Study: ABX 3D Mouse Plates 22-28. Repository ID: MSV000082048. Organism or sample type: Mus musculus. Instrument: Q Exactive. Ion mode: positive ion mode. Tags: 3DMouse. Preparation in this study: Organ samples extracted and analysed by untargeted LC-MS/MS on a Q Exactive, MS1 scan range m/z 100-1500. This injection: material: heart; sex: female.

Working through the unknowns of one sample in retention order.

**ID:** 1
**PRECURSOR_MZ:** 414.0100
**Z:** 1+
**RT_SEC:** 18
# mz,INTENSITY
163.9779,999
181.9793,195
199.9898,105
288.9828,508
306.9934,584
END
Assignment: Likely inorganic or metal-containing ion. (p = 0.65)

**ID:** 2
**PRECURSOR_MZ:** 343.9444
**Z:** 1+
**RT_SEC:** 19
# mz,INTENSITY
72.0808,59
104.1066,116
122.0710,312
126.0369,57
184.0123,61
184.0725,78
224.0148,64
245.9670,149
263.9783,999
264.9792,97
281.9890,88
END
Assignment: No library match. No formula scored well. Mass differences fit HPO3 to 263.9783, H3PO4 to 245.9670. Small ions: 122.0710 C6H8N3+, 104.1066 C5H14NO+, 72.0808 C4H10N+.

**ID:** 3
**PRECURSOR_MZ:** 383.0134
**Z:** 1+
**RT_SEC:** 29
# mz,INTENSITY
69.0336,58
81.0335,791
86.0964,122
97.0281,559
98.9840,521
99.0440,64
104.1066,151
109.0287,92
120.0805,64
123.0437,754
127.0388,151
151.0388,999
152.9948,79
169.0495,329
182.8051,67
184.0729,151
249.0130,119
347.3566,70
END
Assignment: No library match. No formula scored well. Small ions: 169.0495 C8H9O4+, 127.0388 C6H7O3+, 123.0437 C7H7O2+, 120.0805 C8H10N+, 109.0287 C6H5O2+, 104.1066 C5H14NO+, 99.0440 C5H7O2+, 97.0281 C5H5O2+, 86.0964 C5H12N+, 81.0335 C5H5O+, 69.0336 C4H5O+. Commonly read as 104.1066 (choline), though other structures fit.

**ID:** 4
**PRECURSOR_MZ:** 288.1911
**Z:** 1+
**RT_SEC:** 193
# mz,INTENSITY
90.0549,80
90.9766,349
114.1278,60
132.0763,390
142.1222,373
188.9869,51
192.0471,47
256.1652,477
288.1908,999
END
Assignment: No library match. Ranked ion formulas (unconfirmed): C13H26N3O4+, score 0.70. The first would be C13H25N3O4 as [M+H]+. Assuming C13H26N3O4+: assigned ions: 256.1652 C12H22N3O3+, 142.1222 C8H16NO+, 132.0763 C4H10N3O2+, 114.1278 C7H16N+, 90.0549 C3H8NO2+. Mass differences fit CH4O to 256.1652.

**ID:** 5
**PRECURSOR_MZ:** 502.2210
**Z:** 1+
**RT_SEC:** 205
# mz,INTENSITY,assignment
67.0545,108,C5H7+
76.0216,659,C2H6NS+
77.0743,44,
84.0446,66,C4H6NO+
86.0964,81,C5H12N+
89.9579,47,
104.1066,88,C5H14NO+
107.0856,55,C8H11+
109.1013,70,C8H13+
116.0165,201,C4H6NOS+
117.0697,320,C9H9+
129.1023,64,C6H13N2O+
130.0498,106,C5H8NO3+
133.1006,56,C10H13+
144.0114,113,C5H6NO2S+
159.1166,99,C12H15+
162.0219,741,C5H8NO3S+
177.0320,101,
179.0483,999,
215.0483,71,
233.0592,254,
233.2642,49,
252.1404,75,C14H22NOS+
308.0906,342,C10H18N3O6S+
328.7773,52,
337.1583,188,C17H25N2O3S+
485.8621,56,
END
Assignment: Tentative composition C22H36N3O8S+. (p = 0.64)

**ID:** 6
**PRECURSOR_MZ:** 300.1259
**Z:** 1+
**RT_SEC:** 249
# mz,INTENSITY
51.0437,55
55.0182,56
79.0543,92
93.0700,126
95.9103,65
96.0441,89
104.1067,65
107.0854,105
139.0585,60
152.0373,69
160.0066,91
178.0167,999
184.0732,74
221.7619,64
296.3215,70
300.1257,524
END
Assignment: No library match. Ranked ion formulas (unconfirmed): C14H22NO4S+, score 0.55; C17H19ClN3+, score 0.45. The first would be C14H21NO4S as [M+H]+. Assuming C14H22NO4S+: fragment formulas: 178.0167 C5H8NO4S+, 160.0066 C5H6NO3S+, 152.0373 C4H10NO3S+, 107.0854 C8H11+, 104.1067 C5H14NO+, 96.0441 C5H6NO+, 93.0700 C7H9+, 79.0543 C6H7+, 55.0182 C3H3O+.

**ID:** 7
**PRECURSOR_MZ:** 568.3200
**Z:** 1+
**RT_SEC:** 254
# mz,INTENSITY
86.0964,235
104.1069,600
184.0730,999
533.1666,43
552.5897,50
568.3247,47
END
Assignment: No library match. No formula scored well. Small ions: 104.1069 C5H14NO+, 86.0964 C5H12N+. Commonly read as 104.1069 (choline), though other structures fit.

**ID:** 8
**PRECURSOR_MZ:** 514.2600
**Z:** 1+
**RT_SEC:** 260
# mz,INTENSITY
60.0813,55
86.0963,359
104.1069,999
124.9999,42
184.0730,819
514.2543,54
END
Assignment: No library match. No formula scored well. Small ions: 104.1069 C5H14NO+, 86.0963 C5H12N+, 60.0813 C3H10N+. Commonly read as 104.1069 (choline), though other structures fit.

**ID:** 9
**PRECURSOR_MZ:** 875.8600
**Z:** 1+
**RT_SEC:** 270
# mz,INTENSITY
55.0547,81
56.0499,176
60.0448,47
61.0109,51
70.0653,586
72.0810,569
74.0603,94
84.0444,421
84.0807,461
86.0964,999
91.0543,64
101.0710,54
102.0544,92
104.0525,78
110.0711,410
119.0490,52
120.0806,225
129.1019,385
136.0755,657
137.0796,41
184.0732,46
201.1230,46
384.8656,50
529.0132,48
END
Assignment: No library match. No formula scored well. Small ions: 136.0755 C8H10NO+, 129.1019 C6H13N2O+, 120.0806 C8H10N+, 110.0711 C5H8N3+, 102.0544 C4H8NO2+, 101.0710 C4H9N2O+, 91.0543 C7H7+, 86.0964 C5H12N+, 84.0807 C5H10N+, 84.0444 C4H6NO+, 74.0603 C3H8NO+, 72.0810 C4H10N+, 70.0653 C4H8N+, 56.0499 C3H6N+, 55.0547 C4H7+. Commonly read as 136.0755 (tyrosine immonium), 120.0806 (phenylalanine immonium), 110.0711 (histidine immonium), though other structures fit.

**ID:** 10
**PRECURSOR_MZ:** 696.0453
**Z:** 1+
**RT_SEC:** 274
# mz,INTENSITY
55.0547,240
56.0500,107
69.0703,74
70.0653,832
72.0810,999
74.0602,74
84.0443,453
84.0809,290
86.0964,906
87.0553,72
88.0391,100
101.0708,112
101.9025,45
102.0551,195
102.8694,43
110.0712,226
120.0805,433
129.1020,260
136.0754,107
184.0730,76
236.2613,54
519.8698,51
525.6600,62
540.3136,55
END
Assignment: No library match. No formula scored well. Small ions: 136.0754 C8H10NO+, 129.1020 C6H13N2O+, 120.0805 C8H10N+, 110.0712 C5H8N3+, 102.0551 C4H8NO2+, 101.0708 C4H9N2O+, 88.0391 C3H6NO2+, 87.0553 C3H7N2O+, 86.0964 C5H12N+, 84.0809 C5H10N+, 84.0443 C4H6NO+, 74.0602 C3H8NO+, 72.0810 C4H10N+, 70.0653 C4H8N+, 69.0703 C5H9+, 56.0500 C3H6N+, 55.0547 C4H7+. Commonly read as 120.0805 (phenylalanine immonium), 110.0712 (histidine immonium), 84.0809 (lysine or pipecolate immonium), though other structures fit.

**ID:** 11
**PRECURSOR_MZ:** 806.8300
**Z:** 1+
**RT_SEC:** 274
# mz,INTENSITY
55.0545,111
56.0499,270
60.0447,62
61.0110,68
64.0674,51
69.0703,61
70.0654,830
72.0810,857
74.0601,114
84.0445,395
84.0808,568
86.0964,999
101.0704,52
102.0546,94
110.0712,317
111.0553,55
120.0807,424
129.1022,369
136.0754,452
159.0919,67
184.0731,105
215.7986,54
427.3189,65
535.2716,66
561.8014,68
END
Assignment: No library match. No formula scored well. Small ions: 159.0919 C10H11N2+, 136.0754 C8H10NO+, 129.1022 C6H13N2O+, 120.0807 C8H10N+, 111.0553 C5H7N2O+, 110.0712 C5H8N3+, 102.0546 C4H8NO2+, 101.0704 C4H9N2O+, 86.0964 C5H12N+, 84.0808 C5H10N+, 84.0445 C4H6NO+, 74.0601 C3H8NO+, 72.0810 C4H10N+, 70.0654 C4H8N+, 69.0703 C5H9+, 60.0447 C2H6NO+, 56.0499 C3H6N+, 55.0545 C4H7+. Commonly read as 136.0754 (tyrosine immonium), 120.0807 (phenylalanine immonium), 110.0712 (histidine immonium), though other structures fit.

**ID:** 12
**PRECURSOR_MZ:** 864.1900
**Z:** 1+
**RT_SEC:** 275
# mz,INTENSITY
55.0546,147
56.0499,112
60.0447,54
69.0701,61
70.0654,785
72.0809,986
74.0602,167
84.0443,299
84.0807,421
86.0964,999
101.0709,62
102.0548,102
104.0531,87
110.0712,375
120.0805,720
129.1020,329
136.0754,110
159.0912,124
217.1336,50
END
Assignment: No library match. No formula scored well. Small ions: 159.0912 C10H11N2+, 136.0754 C8H10NO+, 129.1020 C6H13N2O+, 120.0805 C8H10N+, 110.0712 C5H8N3+, 102.0548 C4H8NO2+, 101.0709 C4H9N2O+, 86.0964 C5H12N+, 84.0807 C5H10N+, 84.0443 C4H6NO+, 74.0602 C3H8NO+, 72.0809 C4H10N+, 70.0654 C4H8N+, 69.0701 C5H9+, 60.0447 C2H6NO+, 56.0499 C3H6N+, 55.0546 C4H7+. Commonly read as 120.0805 (phenylalanine immonium), 110.0712 (histidine immonium), 86.0964 (leucine or isoleucine immonium), though other structures fit.

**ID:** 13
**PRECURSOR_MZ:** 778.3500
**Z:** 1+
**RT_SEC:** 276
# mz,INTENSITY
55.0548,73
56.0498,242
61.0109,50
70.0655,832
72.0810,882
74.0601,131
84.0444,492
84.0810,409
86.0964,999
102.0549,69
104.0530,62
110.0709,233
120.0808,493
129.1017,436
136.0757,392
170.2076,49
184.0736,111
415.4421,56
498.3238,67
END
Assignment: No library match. No formula scored well. Small ions: 136.0757 C8H10NO+, 120.0808 C8H10N+, 110.0709 C5H8N3+, 102.0549 C4H8NO2+, 86.0964 C5H12N+, 84.0810 C5H10N+, 84.0444 C4H6NO+, 74.0601 C3H8NO+, 72.0810 C4H10N+, 70.0655 C4H8N+, 56.0498 C3H6N+, 55.0548 C4H7+. Commonly read as 136.0757 (tyrosine immonium), 120.0808 (phenylalanine immonium), 110.0709 (histidine immonium), though other structures fit.

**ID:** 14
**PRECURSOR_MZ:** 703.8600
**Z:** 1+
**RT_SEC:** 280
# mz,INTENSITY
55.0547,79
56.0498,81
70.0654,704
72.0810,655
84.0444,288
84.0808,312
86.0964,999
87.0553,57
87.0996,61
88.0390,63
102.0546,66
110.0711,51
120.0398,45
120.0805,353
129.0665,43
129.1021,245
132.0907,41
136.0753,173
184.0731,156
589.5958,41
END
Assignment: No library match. No formula scored well. Small ions: 136.0753 C8H10NO+, 129.1021 C6H13N2O+, 120.0805 C8H10N+, 110.0711 C5H8N3+, 102.0546 C4H8NO2+, 88.0390 C3H6NO2+, 87.0553 C3H7N2O+, 86.0964 C5H12N+, 84.0808 C5H10N+, 84.0444 C4H6NO+, 72.0810 C4H10N+, 70.0654 C4H8N+, 56.0498 C3H6N+, 55.0547 C4H7+. Commonly read as 136.0753 (tyrosine immonium), 120.0805 (phenylalanine immonium), 84.0808 (lysine or pipecolate immonium), though other structures fit.

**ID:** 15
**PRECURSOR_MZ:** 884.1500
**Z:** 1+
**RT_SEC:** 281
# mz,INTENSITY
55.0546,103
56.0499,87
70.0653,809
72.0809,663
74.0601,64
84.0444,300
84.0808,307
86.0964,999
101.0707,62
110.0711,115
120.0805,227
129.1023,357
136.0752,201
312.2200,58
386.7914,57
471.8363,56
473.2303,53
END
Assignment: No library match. No formula scored well. Small ions: 129.1023 C6H13N2O+, 120.0805 C8H10N+, 110.0711 C5H8N3+, 101.0707 C4H9N2O+, 86.0964 C5H12N+, 84.0808 C5H10N+, 84.0444 C4H6NO+, 74.0601 C3H8NO+, 72.0809 C4H10N+, 70.0653 C4H8N+, 56.0499 C3H6N+, 55.0546 C4H7+. Commonly read as 120.0805 (phenylalanine immonium), 86.0964 (leucine or isoleucine immonium), 84.0808 (lysine or pipecolate immonium), though other structures fit.

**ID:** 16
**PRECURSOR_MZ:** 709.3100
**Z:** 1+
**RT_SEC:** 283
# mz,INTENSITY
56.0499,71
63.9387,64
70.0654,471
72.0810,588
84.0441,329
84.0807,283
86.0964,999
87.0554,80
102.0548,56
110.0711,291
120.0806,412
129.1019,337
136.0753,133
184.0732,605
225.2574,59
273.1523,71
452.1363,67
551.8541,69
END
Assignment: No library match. No formula scored well. Small ions: 136.0753 C8H10NO+, 129.1019 C6H13N2O+, 120.0806 C8H10N+, 110.0711 C5H8N3+, 102.0548 C4H8NO2+, 87.0554 C3H7N2O+, 86.0964 C5H12N+, 84.0807 C5H10N+, 84.0441 C4H6NO+, 72.0810 C4H10N+, 70.0654 C4H8N+, 56.0499 C3H6N+. Commonly read as 120.0806 (phenylalanine immonium), 110.0711 (histidine immonium), 84.0807 (lysine or pipecolate immonium), though other structures fit.

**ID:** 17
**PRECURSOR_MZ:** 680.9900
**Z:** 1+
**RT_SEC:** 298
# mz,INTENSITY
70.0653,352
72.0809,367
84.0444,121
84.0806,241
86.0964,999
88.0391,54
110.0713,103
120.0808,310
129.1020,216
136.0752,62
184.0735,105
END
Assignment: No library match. No formula scored well. Small ions: 129.1020 C6H13N2O+, 120.0808 C8H10N+, 110.0713 C5H8N3+, 88.0391 C3H6NO2+, 86.0964 C5H12N+, 84.0806 C5H10N+, 84.0444 C4H6NO+, 72.0809 C4H10N+, 70.0653 C4H8N+. Commonly read as 120.0808 (phenylalanine immonium), 84.0806 (lysine or pipecolate immonium), 70.0653 (proline immonium), though other structures fit.

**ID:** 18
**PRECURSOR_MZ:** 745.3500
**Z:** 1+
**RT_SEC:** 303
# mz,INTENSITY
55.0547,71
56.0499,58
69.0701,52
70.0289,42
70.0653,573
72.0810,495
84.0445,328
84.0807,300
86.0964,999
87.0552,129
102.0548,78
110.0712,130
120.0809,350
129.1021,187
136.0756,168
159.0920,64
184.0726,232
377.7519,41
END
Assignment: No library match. No formula scored well. Small ions: 159.0920 C10H11N2+, 136.0756 C8H10NO+, 129.1021 C6H13N2O+, 120.0809 C8H10N+, 110.0712 C5H8N3+, 102.0548 C4H8NO2+, 87.0552 C3H7N2O+, 86.0964 C5H12N+, 84.0807 C5H10N+, 84.0445 C4H6NO+, 72.0810 C4H10N+, 70.0653 C4H8N+, 69.0701 C5H9+, 56.0499 C3H6N+, 55.0547 C4H7+. Commonly read as 136.0756 (tyrosine immonium), 120.0809 (phenylalanine immonium), 84.0807 (lysine or pipecolate immonium), though other structures fit.

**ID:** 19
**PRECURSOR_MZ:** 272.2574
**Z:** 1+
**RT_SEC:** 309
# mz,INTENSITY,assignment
84.9598,60,
86.0603,82,C4H8NO+
100.0755,174,C5H10NO+
174.8998,44,
192.9105,58,
254.2474,999,C16H32NO+ (H2O lost)
255.2522,90,
272.2578,453,C16H34NO2+ (precursor)
END
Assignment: C16H34NO2+; most likely C16H33NO2 as [M+H]+. No structure assigned. (p = 0.80).
Possible structures for C16H33NO2 [M+H]+ (probability): CCCCCCCCCCCCN1CCOC(O)C1 (in silico) (0.11); none of these (0.89)
